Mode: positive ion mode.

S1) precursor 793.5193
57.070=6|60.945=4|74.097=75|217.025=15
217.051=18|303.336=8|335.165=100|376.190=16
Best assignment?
Small ions: 74.097 C4H12N+, 57.070 C4H9+. Observed at 11.2 min.

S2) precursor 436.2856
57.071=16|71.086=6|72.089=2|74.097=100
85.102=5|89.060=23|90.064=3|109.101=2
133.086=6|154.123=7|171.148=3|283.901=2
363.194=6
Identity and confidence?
Small ions: 154.123 C9H16NO+, 89.060 C4H9O2+, 74.097 C4H12N+, 71.086 C5H11+. Possible markers: 89.060 (polyethylene glycol unit). Tentative formulas, best first: C28H38NO3+ (score 0.37, explains 58%). Observed at 10.9 min.

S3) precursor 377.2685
55.055=6 = C4H7+|57.034=11 = C3H5O+|67.055=11 = C5H7+|69.070=15 = C5H9+
79.055=8 = C6H7+|81.070=23 = C6H9+|83.086=10 = C6H11+|89.060=11
93.070=13 = C7H9+|95.086=21 = C7H11+|97.065=7 = C6H9O+|107.086=16 = C8H11+
121.102=11 = C9H13+|135.117=18 = C10H15+|149.097=20 = C10H13O+|153.127=9 = C10H17O+
163.075=63 = C10H11O2+|163.148=19 = C12H19+|175.112=20 = C12H15O+|181.159=12 = C12H21O+
191.107=34 = C12H15O2+|203.144=6 = C14H19O+|218.129=8|218.153=6
259.190=9|289.216=100|317.250=15|345.242=61 = C22H33O3+ loss of CH4O
What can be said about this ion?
Ion C23H37O4+, likely [M+H]+ of C23H36O4; structure open. Observed at 11.0 min.

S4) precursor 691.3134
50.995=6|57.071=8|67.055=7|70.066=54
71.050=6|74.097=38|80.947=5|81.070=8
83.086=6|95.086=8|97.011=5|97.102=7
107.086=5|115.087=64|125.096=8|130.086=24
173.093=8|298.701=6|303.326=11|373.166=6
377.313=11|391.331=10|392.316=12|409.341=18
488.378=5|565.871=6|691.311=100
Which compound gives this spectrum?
Small ions: 130.086 C6H12NO2+, 125.096 C8H13O+, 115.087 C5H11N2O+, 107.086 C8H11+, 97.102 C7H13+, 95.086 C7H11+, 83.086 C6H11+, 81.070 C6H9+, 74.097 C4H12N+, 71.050 C4H7O+, 70.066 C4H8N+. Possible markers: 70.066 (proline immonium). Observed at 10.8 min.

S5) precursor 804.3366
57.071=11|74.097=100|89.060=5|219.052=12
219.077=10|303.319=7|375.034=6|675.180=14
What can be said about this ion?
Small ions: 89.060 C4H9O2+, 74.097 C4H12N+. Observed at 11.1 min.

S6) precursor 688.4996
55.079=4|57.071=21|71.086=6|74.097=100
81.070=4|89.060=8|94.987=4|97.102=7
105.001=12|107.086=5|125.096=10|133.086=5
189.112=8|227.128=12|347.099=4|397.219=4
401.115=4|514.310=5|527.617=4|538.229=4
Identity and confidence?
Small ions: 133.086 C6H13O3+, 125.096 C8H13O+, 97.102 C7H13+, 89.060 C4H9O2+, 74.097 C4H12N+, 71.086 C5H11+. Observed at 11.3 min.

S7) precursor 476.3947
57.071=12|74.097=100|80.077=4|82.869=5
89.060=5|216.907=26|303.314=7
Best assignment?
Small ions: 74.097 C4H12N+. Tentative formulas, best first: C26H54NO6+ (score 0.51, explains 44%). Observed at 10.8 min.

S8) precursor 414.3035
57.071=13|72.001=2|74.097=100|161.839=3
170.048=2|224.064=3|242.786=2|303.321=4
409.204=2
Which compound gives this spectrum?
Tentative formulas, best first: C23H44NO3S+ (score 0.55, explains 40%). If right, neutral C23H43NO3S, [M+H]+. Under C23H44NO3S+: main product ions: 74.097 C4H12N+, 57.071 C4H9+. Observed at 11.3 min.

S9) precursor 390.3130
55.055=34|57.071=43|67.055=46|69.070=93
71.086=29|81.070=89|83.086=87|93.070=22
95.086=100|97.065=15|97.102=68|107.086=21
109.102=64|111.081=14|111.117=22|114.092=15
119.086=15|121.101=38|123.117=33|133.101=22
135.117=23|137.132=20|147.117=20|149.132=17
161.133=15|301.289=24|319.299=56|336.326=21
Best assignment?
Small ions: 161.133 C12H17+, 147.117 C11H15+, 135.117 C10H15+, 133.101 C10H13+, 123.117 C9H15+, 121.101 C9H13+, 119.086 C9H11+, 114.092 C6H12NO+, 111.117 C8H15+, 111.081 C7H11O+, 109.102 C8H13+, 107.086 C8H11+, 97.102 C7H13+, 97.065 C6H9O+, 95.086 C7H11+, 93.070 C7H9+, 83.086 C6H11+, 81.070 C6H9+, 69.070 C5H9+. Tentative formulas, best first: C21H45NO3P+ (score 0.10, explains 68%). Observed at 10.8 min.

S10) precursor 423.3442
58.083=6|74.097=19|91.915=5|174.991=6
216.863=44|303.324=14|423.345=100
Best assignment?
Ion formula C24H48NaO4+; adduct and structure open. This ion alone may not settle the call. Observed at 11.4 min.

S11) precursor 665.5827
57.071=4 = C4H9+|69.070=7 = C5H9+|70.066=100 = C4H8N+|71.050=8 = C4H7O+
74.097=14 = C4H12N+|81.070=5 = C6H9+|88.040=4|95.086=10 = C7H11+
97.076=5 = C5H9N2+|97.101=4 = C7H13+|109.101=5 = C8H13+|113.071=4
115.087=91 = C5H11N2O+|121.101=5 = C9H13+|128.070=6 = C6H10NO2+|130.086=35 = C6H12NO2+
147.113=4|173.092=7 = C7H13N2O3+|351.301=8 = C21H39N2O2+|365.318=4 = C22H41N2O2+
366.301=7 = C22H40NO3+|377.319=8|383.328=14 = C22H43N2O3+|391.331=6
392.315=13|409.342=8|427.353=4|665.581=6 = C40H77N2O5+ precursor
Identity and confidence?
Ion C40H77N2O5+, likely [M+H]+ of C40H76N2O5; structure open. Likely class: Carboxylic acids and derivatives. Observed at 10.7 min.
Ranked candidates for C40H76N2O5 [M+H]+: CCCCCCCCC=CCCCC(CCCCCCCC(=O)NC(CCCN)C(=O)O)OC(=O)CCCCCCCCCCCC (0.19); CCCCCCCCC=CCCCCCCCCCC(=O)OC(CCCCCCC)CCCCCCC(=O)NC(CCCN)C(=O)O (0.07); CCCCCCC=CCCCCCCCC(=O)OC(CCCCCCCCCC)CCCCCCCC(=O)NC(CCCN)C(=O)O (0.03); CCCCCCCCCC=CCCCCCCCCCC(=O)OC(CCCCCC)CCCCCCC(=O)NC(CCCN)C(=O)O (0.03); not listed (0.68)

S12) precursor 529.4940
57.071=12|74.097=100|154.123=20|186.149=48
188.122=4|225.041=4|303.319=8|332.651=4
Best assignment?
Small ions: 154.123 C9H16NO+, 74.097 C4H12N+. Observed at 11.5 min.

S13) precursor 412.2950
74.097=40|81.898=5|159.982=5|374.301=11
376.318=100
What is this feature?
Losses from the precursor: HCl to 376.318. Small ions: 74.097 C4H12N+. Observed at 10.8 min.

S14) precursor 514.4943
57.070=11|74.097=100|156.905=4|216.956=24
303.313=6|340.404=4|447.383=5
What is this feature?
Small ions: 74.097 C4H12N+, 57.070 C4H9+. Tentative formulas, best first: C30H64N3O3+ (score 0.20, explains 50%). Observed at 10.9 min.

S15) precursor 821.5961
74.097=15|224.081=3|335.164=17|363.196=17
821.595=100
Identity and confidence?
Ion formula C42H86NaO13+; adduct and structure open. This ion alone may not settle the call. Observed at 11.8 min.

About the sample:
Source given for the study: environmental samples
Instrument: Q Exactive HF
Preparation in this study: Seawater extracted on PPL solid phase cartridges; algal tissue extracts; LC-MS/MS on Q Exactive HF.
Water position: Mid_water
Extract: PPL solid phase extraction
Material: seawater dissolved organic matter
Setting: kelp forest site 2
Data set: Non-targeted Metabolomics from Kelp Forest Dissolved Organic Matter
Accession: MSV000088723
